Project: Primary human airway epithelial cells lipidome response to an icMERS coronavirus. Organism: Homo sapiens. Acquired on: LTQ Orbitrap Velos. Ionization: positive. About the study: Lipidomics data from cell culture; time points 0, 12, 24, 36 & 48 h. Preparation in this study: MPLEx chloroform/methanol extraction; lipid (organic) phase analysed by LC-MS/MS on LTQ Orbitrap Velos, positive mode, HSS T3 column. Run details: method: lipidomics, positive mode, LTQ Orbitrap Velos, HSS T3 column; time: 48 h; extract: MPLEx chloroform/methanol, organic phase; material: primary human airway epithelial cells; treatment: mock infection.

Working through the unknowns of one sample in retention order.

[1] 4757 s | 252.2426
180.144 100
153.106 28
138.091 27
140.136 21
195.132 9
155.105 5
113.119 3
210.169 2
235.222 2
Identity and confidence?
Ion formula C15H30N3+; adduct and structure open. A better scan would help confirm this. Some main peaks are unassigned, so the spectrum may be mixed.

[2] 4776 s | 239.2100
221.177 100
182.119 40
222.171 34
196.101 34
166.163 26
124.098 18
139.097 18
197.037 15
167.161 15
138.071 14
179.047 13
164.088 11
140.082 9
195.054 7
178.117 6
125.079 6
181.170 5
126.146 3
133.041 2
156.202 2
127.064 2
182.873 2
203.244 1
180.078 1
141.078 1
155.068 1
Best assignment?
Ion formula C14H27N2O+; adduct and structure open. A better scan would help confirm this. Some main peaks are unassigned, so the spectrum may be mixed.

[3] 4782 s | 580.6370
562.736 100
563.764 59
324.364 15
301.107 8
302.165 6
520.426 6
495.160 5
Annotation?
Reads as inorganic or metal-containing ion. A better scan would help confirm this.

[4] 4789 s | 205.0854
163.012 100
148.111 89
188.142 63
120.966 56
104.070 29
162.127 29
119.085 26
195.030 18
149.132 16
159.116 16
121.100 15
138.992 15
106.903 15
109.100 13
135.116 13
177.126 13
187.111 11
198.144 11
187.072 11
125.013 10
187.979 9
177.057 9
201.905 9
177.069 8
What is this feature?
Ion formula probably C12H13O3+. This spectrum alone may not be enough to confirm it.

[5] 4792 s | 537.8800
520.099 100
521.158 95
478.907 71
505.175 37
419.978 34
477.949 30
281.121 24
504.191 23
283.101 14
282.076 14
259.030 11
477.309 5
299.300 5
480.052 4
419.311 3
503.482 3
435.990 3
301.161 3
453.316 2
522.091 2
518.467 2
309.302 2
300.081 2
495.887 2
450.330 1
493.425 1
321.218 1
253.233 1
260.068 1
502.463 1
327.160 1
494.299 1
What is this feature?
Reads as inorganic or metal-containing ion. A better scan would help confirm this.

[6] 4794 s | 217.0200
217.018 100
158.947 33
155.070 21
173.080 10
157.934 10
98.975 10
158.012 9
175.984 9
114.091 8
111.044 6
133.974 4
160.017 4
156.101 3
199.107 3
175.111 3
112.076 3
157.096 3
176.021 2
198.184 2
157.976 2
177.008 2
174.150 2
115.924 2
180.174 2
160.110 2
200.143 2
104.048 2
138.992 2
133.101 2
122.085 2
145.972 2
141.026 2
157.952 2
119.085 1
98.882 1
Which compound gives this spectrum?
No confident match or formula.

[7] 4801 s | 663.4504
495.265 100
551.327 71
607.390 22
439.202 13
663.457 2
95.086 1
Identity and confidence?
[M+H]+ of C42H63O4P, probably Tris(2,4-di-tert-butylphenyl)phosphate, CC(C)(C)c1ccc(OP(=O)(Oc2ccc(C(C)(C)C)cc2C(C)(C)C)Oc2ccc(C(C)(C)C)cc2C(C)(C)C)c(C(C)(C)C)c1.
Candidates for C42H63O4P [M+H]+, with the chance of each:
  Tris(2,4-di-tert-butylphenyl)phosphate, CC(C)(C)c1ccc(OP(=O)(Oc2ccc(C(C)(C)C)cc2C(C)(C)C)Oc2ccc(C(C)(C)C)cc2C(C)(C)C)c(C(C)(C)C)c1 0.80
  tris(3,5-ditert-butylphenyl) phosphate, CC(C)(C)c1cc(OP(=O)(Oc2cc(C(C)(C)C)cc(C(C)(C)C)c2)Oc2cc(C(C)(C)C)cc(C(C)(C)C)c2)cc(C(C)(C)C)c1 0.04
  none of these 0.16
Fragment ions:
  m/z 439.202 C26H32O4P+
  m/z 495.265 C30H40O4P+
  m/z 551.327 C34H48O4P+
  m/z 607.390 C38H56O4P+ (loss of C4H8)
  m/z 663.457 C42H64O4P+ (precursor)

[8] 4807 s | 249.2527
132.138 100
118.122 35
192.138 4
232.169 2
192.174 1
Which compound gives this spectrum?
Low-mass fragments fit 132.138 C7H18NO+, 118.122 C6H16NO+.
